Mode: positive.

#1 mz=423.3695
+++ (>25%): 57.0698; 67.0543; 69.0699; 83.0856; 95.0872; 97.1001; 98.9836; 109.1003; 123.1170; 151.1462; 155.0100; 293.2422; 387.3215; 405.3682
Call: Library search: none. No confident formula. Small ions: 123.1170 C9H15+, 109.1003 C8H13+, 83.0856 C6H11+, 69.0699 C5H9+, 67.0543 C5H7+, 57.0698 C4H9+.

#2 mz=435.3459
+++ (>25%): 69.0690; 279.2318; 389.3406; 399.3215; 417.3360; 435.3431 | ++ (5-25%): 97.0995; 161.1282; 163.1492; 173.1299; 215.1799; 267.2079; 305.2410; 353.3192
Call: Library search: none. No confident formula. Losses from the precursor: H2O to 417.3360, CH2O2 to 389.3406. Small ions: 69.0690 C5H9+.

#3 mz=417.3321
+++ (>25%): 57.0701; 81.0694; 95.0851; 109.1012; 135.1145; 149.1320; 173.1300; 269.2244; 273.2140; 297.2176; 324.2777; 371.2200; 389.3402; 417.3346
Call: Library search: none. No confident formula. Small ions: 149.1320 C11H17+, 109.1012 C8H13+, 95.0851 C7H11+, 81.0694 C6H9+, 57.0701 C4H9+.

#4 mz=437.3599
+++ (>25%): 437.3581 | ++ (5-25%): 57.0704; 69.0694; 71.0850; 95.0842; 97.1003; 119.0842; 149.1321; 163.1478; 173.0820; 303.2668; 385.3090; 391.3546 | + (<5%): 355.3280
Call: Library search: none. Candidate ion formulas, none certain: C27H49O4+ (55% of fragment height). Top candidate: [M+H]+ of C27H48O4. If C27H49O4+: assigned ions: 391.3546 C26H47O2+, 385.3090 C26H41O2+, 303.2668 C21H35O+, 163.1478 C12H19+, 149.1321 C11H17+, 97.1003 C7H13+, 71.0850 C5H11+, 69.0694 C5H9+, 57.0704 C4H9+. Losses from the precursor: CH2O2 to 391.3546.

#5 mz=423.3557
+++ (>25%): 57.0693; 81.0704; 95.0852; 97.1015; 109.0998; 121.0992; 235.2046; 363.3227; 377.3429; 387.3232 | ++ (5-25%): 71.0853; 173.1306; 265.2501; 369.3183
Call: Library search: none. No confident formula. Small ions: 97.1015 C7H13+, 95.0852 C7H11+, 81.0704 C6H9+, 71.0853 C5H11+, 57.0693 C4H9+.

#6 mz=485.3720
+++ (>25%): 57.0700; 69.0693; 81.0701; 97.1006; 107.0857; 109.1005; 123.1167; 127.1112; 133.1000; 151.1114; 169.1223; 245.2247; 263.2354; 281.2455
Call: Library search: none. Candidate ion formulas, none certain: C30H49N2O3+ (80% of fragment height). Top candidate: [M+H]+ of C30H48N2O3. If C30H49N2O3+: fragment formulas: 263.2354 C18H31O+, 169.1223 C10H17O2+, 151.1114 C10H15O+, 133.1000 C10H13+, 127.1112 C8H15O+, 123.1167 C9H15+, 109.1005 C8H13+, 107.0857 C8H11+, 97.1006 C7H13+, 81.0701 C6H9+, 69.0693 C5H9+, 57.0700 C4H9+.

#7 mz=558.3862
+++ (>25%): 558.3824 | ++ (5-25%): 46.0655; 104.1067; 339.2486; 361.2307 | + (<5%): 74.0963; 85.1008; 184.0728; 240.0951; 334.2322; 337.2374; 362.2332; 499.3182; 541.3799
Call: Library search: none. No confident formula. Small ions: 104.1067 C5H14NO+, 85.1008 C6H13+, 74.0963 C4H12N+, 46.0655 C2H8N+. Often a marker: 104.1067 (choline); isomers are possible.

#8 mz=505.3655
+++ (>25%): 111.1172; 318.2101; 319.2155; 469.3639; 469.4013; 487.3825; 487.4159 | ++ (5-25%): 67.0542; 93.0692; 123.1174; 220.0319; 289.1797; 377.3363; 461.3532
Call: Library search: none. No confident formula. Small ions: 123.1174 C9H15+, 111.1172 C8H15+, 93.0692 C7H9+, 67.0542 C5H7+.

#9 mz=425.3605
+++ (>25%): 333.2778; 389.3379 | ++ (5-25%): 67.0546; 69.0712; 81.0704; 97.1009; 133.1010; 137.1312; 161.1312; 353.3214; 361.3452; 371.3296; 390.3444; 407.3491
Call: Best ion formula, uncertain: C26H49O4+.

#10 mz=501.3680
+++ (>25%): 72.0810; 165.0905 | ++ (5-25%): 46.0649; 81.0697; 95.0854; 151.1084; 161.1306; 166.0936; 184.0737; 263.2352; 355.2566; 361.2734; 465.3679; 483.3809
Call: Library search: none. No confident formula. Small ions: 95.0854 C7H11+, 81.0697 C6H9+, 72.0810 C4H10N+, 46.0649 C2H8N+.

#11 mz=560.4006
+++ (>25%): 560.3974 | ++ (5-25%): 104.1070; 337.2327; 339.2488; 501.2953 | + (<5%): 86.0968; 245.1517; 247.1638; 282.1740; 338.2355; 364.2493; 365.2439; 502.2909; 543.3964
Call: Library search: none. No confident formula. Small ions: 104.1070 C5H14NO+, 86.0968 C5H12N+. Often a marker: 104.1070 (choline); isomers are possible.

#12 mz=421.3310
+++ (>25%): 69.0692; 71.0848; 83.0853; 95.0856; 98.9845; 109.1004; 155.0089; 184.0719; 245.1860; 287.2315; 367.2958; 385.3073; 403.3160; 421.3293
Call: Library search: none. No confident formula. Small ions: 109.1004 C8H13+, 95.0856 C7H11+, 83.0853 C6H11+, 71.0848 C5H11+, 69.0692 C5H9+.

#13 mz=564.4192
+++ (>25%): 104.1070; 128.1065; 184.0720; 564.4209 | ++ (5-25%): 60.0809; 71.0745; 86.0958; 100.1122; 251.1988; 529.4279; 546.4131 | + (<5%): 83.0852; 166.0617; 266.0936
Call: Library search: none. No confident formula. Small ions: 104.1070 C5H14NO+, 100.1122 C6H14N+, 86.0958 C5H12N+, 83.0852 C6H11+, 60.0809 C3H10N+. Often a marker: 104.1070 (choline); isomers are possible.

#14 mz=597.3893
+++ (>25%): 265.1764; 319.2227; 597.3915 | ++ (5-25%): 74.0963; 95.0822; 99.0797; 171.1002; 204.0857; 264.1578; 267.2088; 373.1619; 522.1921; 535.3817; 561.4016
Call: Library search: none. No confident formula. Small ions: 74.0963 C4H12N+.

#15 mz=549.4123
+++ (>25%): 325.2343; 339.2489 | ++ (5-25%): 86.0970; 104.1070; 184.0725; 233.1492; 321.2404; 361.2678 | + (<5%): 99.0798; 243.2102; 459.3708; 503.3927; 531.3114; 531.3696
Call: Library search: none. No confident formula. Small ions: 104.1070 C5H14NO+, 86.0970 C5H12N+.

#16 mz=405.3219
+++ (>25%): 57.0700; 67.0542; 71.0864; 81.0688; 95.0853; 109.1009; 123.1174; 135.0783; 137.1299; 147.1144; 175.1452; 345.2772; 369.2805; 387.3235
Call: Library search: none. No confident formula. Small ions: 123.1174 C9H15+, 109.1009 C8H13+, 95.0853 C7H11+, 67.0542 C5H7+, 57.0700 C4H9+.

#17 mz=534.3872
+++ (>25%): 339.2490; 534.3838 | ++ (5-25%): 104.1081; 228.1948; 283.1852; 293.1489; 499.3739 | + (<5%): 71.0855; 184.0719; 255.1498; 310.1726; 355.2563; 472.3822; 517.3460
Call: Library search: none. No confident formula. Small ions: 71.0855 C5H11+.

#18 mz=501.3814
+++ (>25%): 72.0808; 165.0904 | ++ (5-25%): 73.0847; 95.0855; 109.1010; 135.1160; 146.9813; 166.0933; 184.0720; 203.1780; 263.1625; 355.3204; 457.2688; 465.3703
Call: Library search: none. No confident formula. Small ions: 135.1160 C10H15+, 109.1010 C8H13+, 95.0855 C7H11+, 72.0808 C4H10N+.

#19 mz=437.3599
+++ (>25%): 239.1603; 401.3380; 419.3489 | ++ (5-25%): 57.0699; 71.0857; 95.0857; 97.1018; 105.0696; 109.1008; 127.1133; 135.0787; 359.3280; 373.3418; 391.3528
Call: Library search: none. Candidate ion formulas, none certain: C25H50NaO4+ (89% of fragment height). Losses from the precursor: H2O to 419.3489, 2 H2O to 401.3380. Small ions: 109.1008 C8H13+, 105.0696 C8H9+, 97.1018 C7H13+, 95.0857 C7H11+, 71.0857 C5H11+, 57.0699 C4H9+.

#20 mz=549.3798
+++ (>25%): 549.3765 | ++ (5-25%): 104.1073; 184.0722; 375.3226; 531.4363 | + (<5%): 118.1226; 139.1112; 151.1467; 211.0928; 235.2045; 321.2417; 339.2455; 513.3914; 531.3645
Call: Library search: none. No confident formula. Small ions: 118.1226 C6H16NO+, 104.1073 C5H14NO+. Often a marker: 104.1073 (choline); isomers are possible.

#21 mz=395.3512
+++ (>25%): 57.0696 [C4H9+]; 67.0542 [C5H7+]; 69.0696 [C5H9+]; 71.0849 [C5H11+]; 79.0532 [C6H7+]; 81.0703 [C6H9+]; 83.0850 [C6H11+]; 95.0855 [C7H11+]; 111.1151; 121.0991; 245.2251; 263.2687; 327.2292; 377.3388
Call: Best ion formula, uncertain: C25H47O3+. Confidence 0.57.

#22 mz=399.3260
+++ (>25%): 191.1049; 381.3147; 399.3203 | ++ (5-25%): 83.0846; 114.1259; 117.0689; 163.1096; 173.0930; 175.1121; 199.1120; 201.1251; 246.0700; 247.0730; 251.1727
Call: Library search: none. No confident formula. Losses from the precursor: H2O to 381.3147. Small ions: 117.0689 C9H9+, 83.0846 C6H11+.

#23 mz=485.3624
+++ (>25%): 57.0701 [C4H9+]; 81.0705 [C6H9+]; 83.0854 [C6H11+]; 95.0851 [C7H11+]; 123.1157 [C9H15+]; 127.1126; 133.1001 [C10H13+]; 153.1273 [C10H17O+]; 261.1419; 389.3407 [C26H45O2+ (loss of C5H4O2)]; 407.3507; 413.3401 [C28H45O2+ (loss of C3H4O2)]; 431.3491 [C28H47O3+ (loss of C3H2O)]; 449.3604
Call: Best ion formula, uncertain: C31H49O4+. Confidence 0.84.

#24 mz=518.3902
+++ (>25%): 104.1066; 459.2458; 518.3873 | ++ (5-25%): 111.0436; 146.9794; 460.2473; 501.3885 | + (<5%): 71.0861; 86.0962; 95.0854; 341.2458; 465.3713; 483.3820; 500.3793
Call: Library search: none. No confident formula. Small ions: 104.1066 C5H14NO+, 95.0854 C7H11+, 86.0962 C5H12N+. Often a marker: 104.1066 (choline); isomers are possible.

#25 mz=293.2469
+++ (>25%): 67.0544 [C5H7+]; 81.0695 [C6H9+]; 93.0695 [C7H9+]; 95.0854 [C7H11+]; 107.0858 [C8H11+]; 123.1154; 145.1012 [C11H13+]; 163.1482 [C12H19+] | ++ (5-25%): 85.0266; 109.0993; 121.0978; 123.0801 [C8H11O+]; 149.1286; 151.1086
Call: A weak lead: FA 18:3 methyl ester, C19H32O2, [M+H]+. Confidence 0.55.

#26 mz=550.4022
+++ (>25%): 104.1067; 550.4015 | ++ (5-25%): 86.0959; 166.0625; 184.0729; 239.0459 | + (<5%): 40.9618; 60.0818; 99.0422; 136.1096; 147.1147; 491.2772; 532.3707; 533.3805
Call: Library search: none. No confident formula. Small ions: 104.1067 C5H14NO+, 86.0959 C5H12N+. Often a marker: 104.1067 (choline); isomers are possible.

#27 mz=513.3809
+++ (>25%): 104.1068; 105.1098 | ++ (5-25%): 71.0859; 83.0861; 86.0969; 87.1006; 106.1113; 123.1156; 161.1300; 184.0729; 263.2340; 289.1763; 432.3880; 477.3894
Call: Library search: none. No confident formula. Small ions: 104.1068 C5H14NO+, 86.0969 C5H12N+, 83.0861 C6H11+, 71.0859 C5H11+. Often a marker: 104.1068 (choline); isomers are possible.

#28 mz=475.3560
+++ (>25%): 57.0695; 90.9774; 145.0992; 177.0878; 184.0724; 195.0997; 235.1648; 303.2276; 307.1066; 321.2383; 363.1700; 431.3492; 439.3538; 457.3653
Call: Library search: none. No confident formula. Small ions: 57.0695 C4H9+.

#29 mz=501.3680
+++ (>25%): 57.0699 [C4H9+]; 72.0810 [C4H10N+]; 165.0909 [C10H13O2+]; 166.0930 | ++ (5-25%): 73.0848; 123.1146; 127.1072; 133.1007 [C10H13+]; 243.1698 [C12H23N2O3+]; 279.1894; 335.2307 [C19H31N2O3+]; 465.3745; 466.3756; 483.3805
Call: Best ion formula, uncertain: C30H49N2O4+. Confidence 0.71.

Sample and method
Organism: Homo sapiens
Acquired on: 6545 Q-TOF LC/MS
Study: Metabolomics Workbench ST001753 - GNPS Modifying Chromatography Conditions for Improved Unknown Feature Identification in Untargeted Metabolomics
